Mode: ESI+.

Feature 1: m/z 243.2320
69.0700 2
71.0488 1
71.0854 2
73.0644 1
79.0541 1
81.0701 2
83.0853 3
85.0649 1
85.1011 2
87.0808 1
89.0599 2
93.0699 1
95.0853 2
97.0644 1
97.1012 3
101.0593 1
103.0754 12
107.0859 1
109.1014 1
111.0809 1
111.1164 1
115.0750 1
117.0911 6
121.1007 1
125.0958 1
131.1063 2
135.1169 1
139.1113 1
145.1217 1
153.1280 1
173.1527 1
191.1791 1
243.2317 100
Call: Fragment formulas: 117.0911 C6H13O2+, 103.0754 C5H11O2+. Likely Methyl tetradecanoate, CCCCCCCCCCCCCC(=O)OC or a close isomer (C15H30O2, [M+H]+). Class: Fatty Acyls. RT 17.7 min.
Chance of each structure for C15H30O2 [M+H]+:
  Methyl tetradecanoate, CCCCCCCCCCCCCC(=O)OC (0.72)
  none of these (0.28)

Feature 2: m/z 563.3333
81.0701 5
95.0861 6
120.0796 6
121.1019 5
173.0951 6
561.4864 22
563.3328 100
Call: Fragments with one fitting formula: 95.0861 C7H11+, 81.0701 C6H9+. RT 15.0 min.

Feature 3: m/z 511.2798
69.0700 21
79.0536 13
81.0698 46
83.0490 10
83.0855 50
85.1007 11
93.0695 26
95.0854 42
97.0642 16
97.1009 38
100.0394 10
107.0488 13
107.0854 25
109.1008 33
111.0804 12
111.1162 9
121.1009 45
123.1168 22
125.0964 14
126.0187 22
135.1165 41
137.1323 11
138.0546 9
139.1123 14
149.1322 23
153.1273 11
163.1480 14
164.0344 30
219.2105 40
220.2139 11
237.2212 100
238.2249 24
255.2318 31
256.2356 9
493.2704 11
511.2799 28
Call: Precursor loses H2O to 493.2704. Fragments: 237.2212 C16H29O+, 135.1165 C10H15+, 121.1009 C9H13+, 95.0854 C7H11+, 83.0855 C6H11+, 81.0698 C6H9+. Best ion formula, uncertain: C29H39N2O6+. RT 15.6 min.

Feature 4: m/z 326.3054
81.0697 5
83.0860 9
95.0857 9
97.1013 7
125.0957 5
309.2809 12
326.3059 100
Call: Main product ions: 125.0957 C8H13O+, 97.1013 C7H13+, 95.0857 C7H11+, 83.0860 C6H11+. Ion formula C20H40NO2+; adduct and structure open. RT 15.0 min.

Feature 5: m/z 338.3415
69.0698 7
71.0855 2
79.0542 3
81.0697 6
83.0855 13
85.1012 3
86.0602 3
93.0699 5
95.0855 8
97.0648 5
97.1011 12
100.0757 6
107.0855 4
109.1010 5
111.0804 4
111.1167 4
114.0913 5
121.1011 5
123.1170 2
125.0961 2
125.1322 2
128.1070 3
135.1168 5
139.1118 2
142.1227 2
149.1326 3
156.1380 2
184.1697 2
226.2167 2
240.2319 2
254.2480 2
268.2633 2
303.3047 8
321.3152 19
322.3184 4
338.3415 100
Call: Precursor loses NH3 to 321.3152, H2O + NH3 to 303.3047. Fragment formulas: 321.3152 C22H41O+, 97.1011 C7H13+, 83.0855 C6H11+. Ion C22H44NO+, likely [M+H]+ of C22H43NO; structure open. Class: Fatty Acyls. RT 19.1 min.

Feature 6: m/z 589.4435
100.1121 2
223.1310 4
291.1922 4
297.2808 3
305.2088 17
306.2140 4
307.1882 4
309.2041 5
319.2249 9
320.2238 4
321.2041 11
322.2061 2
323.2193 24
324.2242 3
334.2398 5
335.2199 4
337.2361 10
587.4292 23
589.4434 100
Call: Fragment formulas: 323.2193 C17H32NaO4+, 321.2041 C17H30NaO4+, 319.2249 C18H32NaO3+, 309.2041 C16H30NaO4+, 305.2088 C17H30NaO3+, 291.1922 C16H28NaO3+. Best ion formula, uncertain: C34H62NaO6+. RT 19.3 min.

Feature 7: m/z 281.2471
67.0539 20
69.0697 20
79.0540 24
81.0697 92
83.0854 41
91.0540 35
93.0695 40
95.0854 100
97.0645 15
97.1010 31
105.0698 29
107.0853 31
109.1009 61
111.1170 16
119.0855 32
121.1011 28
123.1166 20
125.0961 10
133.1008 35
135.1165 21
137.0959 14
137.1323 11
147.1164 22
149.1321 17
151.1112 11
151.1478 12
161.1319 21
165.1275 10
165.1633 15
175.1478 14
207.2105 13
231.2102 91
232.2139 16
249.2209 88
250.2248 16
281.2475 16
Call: Precursor loses CH4O to 249.2209. Peaks explained: 249.2209 C17H29O+, 231.2102 C17H27+, 109.1009 C8H13+, 95.0854 C7H11+, 83.0854 C6H11+, 81.0697 C6H9+. Tentatively the lipid FA 17:2 methyl ester (C18H32O2, [M+H]+). RT 14.8 min.

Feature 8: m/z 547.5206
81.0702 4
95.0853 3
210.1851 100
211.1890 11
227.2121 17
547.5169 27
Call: Formula candidates: C35H67N2O2+ (73% of fragment height). Under C35H67N2O2+: peaks explained: 227.2121 C13H27N2O+, 210.1851 C13H24NO+. RT 19.5 min.

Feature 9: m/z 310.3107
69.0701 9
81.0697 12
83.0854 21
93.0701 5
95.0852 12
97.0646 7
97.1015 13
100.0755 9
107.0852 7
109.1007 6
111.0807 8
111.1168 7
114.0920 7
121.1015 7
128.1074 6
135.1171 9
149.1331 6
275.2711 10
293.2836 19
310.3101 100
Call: Precursor loses NH3 to 293.2836. Ion C20H40NO+, likely [M+H]+ of C20H39NO; structure open. RT 17.4 min.

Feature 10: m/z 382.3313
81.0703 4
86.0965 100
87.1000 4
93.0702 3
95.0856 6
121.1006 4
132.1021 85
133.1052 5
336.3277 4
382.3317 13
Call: Main product ions: 132.1021 C6H14NO2+, 95.0856 C7H11+, 86.0965 C5H12N+, 81.0703 C6H9+. Ion C23H44NO3+, likely [M+H]+ of C23H43NO3; structure open. RT 16.4 min.

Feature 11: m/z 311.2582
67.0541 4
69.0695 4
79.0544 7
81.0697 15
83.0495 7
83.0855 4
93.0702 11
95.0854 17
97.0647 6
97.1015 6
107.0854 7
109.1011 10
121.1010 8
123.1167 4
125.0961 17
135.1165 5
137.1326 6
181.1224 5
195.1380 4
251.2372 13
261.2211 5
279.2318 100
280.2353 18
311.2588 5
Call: Precursor loses CH4O to 279.2318, C2H4O2 to 251.2372. Main product ions: 279.2318 C18H31O2+, 125.0961 C8H13O+, 95.0854 C7H11+, 81.0697 C6H9+. Likely the lipid FA 18:2;O methyl ester (C19H34O3, [M+H]+). RT 15.8 min.

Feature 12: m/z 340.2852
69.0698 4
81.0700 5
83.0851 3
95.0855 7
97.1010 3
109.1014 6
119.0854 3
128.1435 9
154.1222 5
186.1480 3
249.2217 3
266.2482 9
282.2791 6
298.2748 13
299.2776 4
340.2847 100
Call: Precursor loses C2H2O to 298.2748, C3H9NO2 to 249.2217. Fragment formulas: 298.2748 C18H36NO2+, 266.2482 C17H32NO+, 128.1435 C8H18N+, 95.0855 C7H11+. Best ion formula, uncertain: C20H38NO3+. RT 16.0 min.

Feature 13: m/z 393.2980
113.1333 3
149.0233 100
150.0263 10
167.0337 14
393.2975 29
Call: Ion C22H42NaO4+, likely [M+Na]+ of C22H42O4; structure open. RT 18.8 min.

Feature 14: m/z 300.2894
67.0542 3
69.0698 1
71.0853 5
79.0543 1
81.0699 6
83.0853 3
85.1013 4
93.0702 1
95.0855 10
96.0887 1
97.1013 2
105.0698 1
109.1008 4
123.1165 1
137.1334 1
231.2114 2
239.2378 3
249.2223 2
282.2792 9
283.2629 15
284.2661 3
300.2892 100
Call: Precursor loses NH3 to 283.2629, H2O to 282.2792. Likely Palmitoylethanolamide, CCCCCCCCCCCCCCCC(=O)NCCO or a close isomer (C18H37NO2, [M+H]+). Class: Organonitrogen compounds. RT 14.7 min.
Chance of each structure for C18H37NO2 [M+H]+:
  Palmitoylethanolamide, CCCCCCCCCCCCCCCC(=O)NCCO (0.74)
  2-aminoethyl hexadecanoate, CCCCCCCCCCCCCCCC(=O)OCCN (0.04)
  none of these (0.22)

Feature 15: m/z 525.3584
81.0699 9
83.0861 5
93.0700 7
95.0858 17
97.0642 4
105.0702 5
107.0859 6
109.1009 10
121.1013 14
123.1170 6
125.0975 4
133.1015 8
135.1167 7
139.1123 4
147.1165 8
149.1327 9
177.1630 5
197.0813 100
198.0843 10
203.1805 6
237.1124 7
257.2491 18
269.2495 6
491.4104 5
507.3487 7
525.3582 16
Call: Best ion formula, uncertain: C33H49O5+. Another ion of the same compound would help confirm this. RT 18.2 min.

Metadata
Organism or sample type: Pseudoalteromonas
Instrument: impact II
Extract: fresh (wet) material
Material: bacterial culture from coral isolate
